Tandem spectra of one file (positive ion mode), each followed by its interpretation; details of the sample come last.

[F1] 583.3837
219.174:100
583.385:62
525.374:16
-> Best ion formula, uncertain: C33H51N4O5+. (p = 0.57). Retention 2.5 min.
Candidates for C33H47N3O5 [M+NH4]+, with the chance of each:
  CC(C)(C)c1cc(Cn2c(=O)[nH]c(=O)n(Cc3cc(C(C)(C)C)c(O)c(C(C)(C)C)c3)c2=O)cc(C(C)(C)C)c1O 0.46
  not listed 0.54
Peak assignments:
  219.174: C15H23O+
  583.385: precursor

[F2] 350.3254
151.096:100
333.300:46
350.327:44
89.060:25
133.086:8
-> [M+NH4]+ of C19H40O4; a weak lead is 2-[2-(2-tridecoxyethoxy)ethoxy]ethanol, CCCCCCCCCCCCCOCCOCCOCCO or something close to it. Likely class: Organooxygen compounds. (p = 0.51). Retention 2.3 min.
Candidates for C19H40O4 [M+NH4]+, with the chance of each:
  2-[2-(2-tridecoxyethoxy)ethoxy]ethanol, CCCCCCCCCCCCCOCCOCCOCCO 0.51
  not listed 0.49
Peak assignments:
  151.096: C6H15O4+ loss of C13H29N
  333.300: C19H41O4+ loss of NH3
  350.327: precursor

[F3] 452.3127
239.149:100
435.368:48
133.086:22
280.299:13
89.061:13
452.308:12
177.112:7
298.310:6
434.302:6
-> Composition C22H47NO6P+; not identified further. A better scan would help confirm this. Retention 2.5 min.

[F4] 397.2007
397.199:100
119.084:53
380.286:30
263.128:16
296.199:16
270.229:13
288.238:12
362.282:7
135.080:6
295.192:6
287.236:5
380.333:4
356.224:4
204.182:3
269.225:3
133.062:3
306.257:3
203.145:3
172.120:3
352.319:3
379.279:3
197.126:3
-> Best ion formula, uncertain: C24H29O5+. Retention 2.2 min.

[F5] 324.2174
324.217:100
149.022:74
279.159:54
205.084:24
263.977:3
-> Best ion formula, uncertain: C18H30NO4+. A better scan would help confirm this. (p = 0.79). Retention 2.4 min.
Candidates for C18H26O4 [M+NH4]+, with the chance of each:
  Dipentyl phthalate, CCCCCOC(=O)c1ccccc1C(=O)OCCCCC 0.11
  not listed 0.89
Peak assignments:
  149.022: C8H5O3+ loss of C10H25NO
  279.159: C16H23O4+ loss of C2H7N
  324.217: precursor

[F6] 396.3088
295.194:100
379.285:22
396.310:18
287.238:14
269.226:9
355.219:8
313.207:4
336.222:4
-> Composition C23H42NO4+; not identified further. Some main peaks are unassigned, so the spectrum may be mixed. Retention 2.3 min.

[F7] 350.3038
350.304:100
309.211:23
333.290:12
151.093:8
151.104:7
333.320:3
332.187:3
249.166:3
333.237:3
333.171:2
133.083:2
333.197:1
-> Best ion formula, uncertain: C22H40NO2+. A better scan would help confirm this. Retention 2.6 min.

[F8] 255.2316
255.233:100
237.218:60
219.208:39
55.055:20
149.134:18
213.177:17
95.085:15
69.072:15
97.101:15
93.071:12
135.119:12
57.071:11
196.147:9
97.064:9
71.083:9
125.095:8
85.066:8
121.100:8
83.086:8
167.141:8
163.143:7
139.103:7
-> Composition C16H31O2+; not identified further. Retention 2.2 min.

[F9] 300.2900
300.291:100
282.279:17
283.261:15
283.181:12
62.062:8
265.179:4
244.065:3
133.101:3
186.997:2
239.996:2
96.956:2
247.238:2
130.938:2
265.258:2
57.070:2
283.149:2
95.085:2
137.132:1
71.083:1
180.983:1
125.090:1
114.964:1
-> [M+H]+ of C18H37NO2; a weak lead is Palmitoylethanolamide, CCCCCCCCCCCCCCCC(=O)NCCO or something close to it. Retention 2.4 min.

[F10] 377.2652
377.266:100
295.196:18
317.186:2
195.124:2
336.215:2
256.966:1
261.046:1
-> Composition C21H38NaO4+; not identified further. Another ion of the same compound would help confirm this. Retention 2.3 min.

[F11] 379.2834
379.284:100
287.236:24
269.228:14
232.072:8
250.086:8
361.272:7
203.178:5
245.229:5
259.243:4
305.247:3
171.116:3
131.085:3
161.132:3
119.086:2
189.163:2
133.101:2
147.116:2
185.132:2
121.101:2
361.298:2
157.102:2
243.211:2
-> A weak lead: MG 20:4, C23H38O4, [M+H]+. (p = 0.62). Retention 2.2 min.
Peak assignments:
  119.086: C9H11+
  121.101: C9H13+
  131.085: C10H11+
  133.101: C10H13+
  157.102: C12H13+
  161.132: C12H17+
  185.132: C14H17+ loss of C9H22O4
  189.163: C14H21+ loss of C9H18O4
  243.211: C18H27+ loss of C5H12O4
  269.228: C20H29+ loss of C3H10O4
  287.236: C20H31O+ loss of C3H8O3
  305.247: C20H33O2+ loss of C3H6O2
  361.272: C23H37O3+ loss of H2O
  379.284: precursor

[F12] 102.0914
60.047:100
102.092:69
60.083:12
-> Best ion formula, uncertain: C5H12NO+. Retention 2.4 min.

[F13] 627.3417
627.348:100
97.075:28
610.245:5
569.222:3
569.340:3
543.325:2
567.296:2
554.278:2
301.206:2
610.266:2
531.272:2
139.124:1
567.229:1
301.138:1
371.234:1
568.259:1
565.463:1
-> By mass alone: 139.124 C8H15N2+, 97.075 C5H9N2+. Retention 2.2 min.

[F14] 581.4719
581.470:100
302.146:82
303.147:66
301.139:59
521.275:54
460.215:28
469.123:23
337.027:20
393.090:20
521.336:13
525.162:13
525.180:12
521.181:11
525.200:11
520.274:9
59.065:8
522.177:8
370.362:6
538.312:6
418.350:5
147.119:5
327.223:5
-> Best ion formula, uncertain: C30H65N2O8+. Another ion of the same compound would help confirm this. Retention 2.5 min.

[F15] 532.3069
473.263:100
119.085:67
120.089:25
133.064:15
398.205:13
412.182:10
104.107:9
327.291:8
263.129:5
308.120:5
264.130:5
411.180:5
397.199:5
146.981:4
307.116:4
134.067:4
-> By mass alone: 119.085 C9H11+, 104.107 C5H14NO+. Retention 2.2 min.

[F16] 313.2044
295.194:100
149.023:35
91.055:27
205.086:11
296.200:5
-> Mass differences fit H2O to 295.194. By mass alone: 91.055 C7H7+. Commonly read as 91.055 (benzyl or tropylium), though other structures fit. Retention 2.3 min.

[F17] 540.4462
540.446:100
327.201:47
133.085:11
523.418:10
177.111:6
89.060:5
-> Ion C28H62NO8+, likely [M+NH4]+ of C28H58O8; structure open. (p = 0.87). Retention 2.4 min.
Candidates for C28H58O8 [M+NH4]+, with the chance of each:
  CCCCCCCCCCCCCCOCCOCCOCCOCCOCCOCCOCCO 0.26
  CCCCCCCCCCCCC(C)OCCOCCOCCOCCOCCOCCOCCO (in silico) 0.06
  not listed 0.68
Peak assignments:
  327.201: C14H31O8+
  523.418: C28H59O8+ loss of NH3
  540.446: precursor

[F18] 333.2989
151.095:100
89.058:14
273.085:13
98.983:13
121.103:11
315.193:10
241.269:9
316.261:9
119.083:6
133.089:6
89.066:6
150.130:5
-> Composition C19H41O4+; not identified further. Another ion of the same compound would help confirm this. Retention 2.3 min.

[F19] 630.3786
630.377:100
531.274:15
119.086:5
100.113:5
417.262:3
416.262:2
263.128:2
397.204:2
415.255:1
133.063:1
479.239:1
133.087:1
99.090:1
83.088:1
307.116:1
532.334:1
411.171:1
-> By mass alone: 133.087 C6H13O3+, 119.086 C9H11+, 100.113 C6H14N+. Retention 2.2 min.

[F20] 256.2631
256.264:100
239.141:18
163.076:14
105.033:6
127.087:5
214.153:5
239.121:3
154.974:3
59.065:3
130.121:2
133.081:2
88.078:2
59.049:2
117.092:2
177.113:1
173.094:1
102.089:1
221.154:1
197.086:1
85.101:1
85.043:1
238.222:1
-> Best ion formula, uncertain: C16H34NO+. Retention 2.6 min.

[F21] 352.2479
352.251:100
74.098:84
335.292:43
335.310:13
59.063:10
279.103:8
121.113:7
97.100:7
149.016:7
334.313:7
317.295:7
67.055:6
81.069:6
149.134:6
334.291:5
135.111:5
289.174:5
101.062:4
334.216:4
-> By mass alone: 81.069 C6H9+, 67.055 C5H7+. Retention 2.4 min.

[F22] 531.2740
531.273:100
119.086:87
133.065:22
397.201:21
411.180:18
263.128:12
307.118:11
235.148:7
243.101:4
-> Best ion formula, uncertain: C33H39O6+. Another ion of the same compound would help confirm this. (p = 0.77). Retention 2.2 min.
Peak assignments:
  119.086: C9H11+
  133.065: C9H9O+
  235.148: C18H19+
  243.101: C15H15O3+
  263.128: C15H19O4+
  307.118: C16H19O6+
  397.201: C24H29O5+ loss of C9H10O
  411.180: C24H27O6+ loss of C9H12
  531.273: precursor

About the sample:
Sample origin: Mus musculus
Material: sciatic nerve
Time: 24 weeks of age
Treatment: high-fat diet
Strain: C57BL/6
Title: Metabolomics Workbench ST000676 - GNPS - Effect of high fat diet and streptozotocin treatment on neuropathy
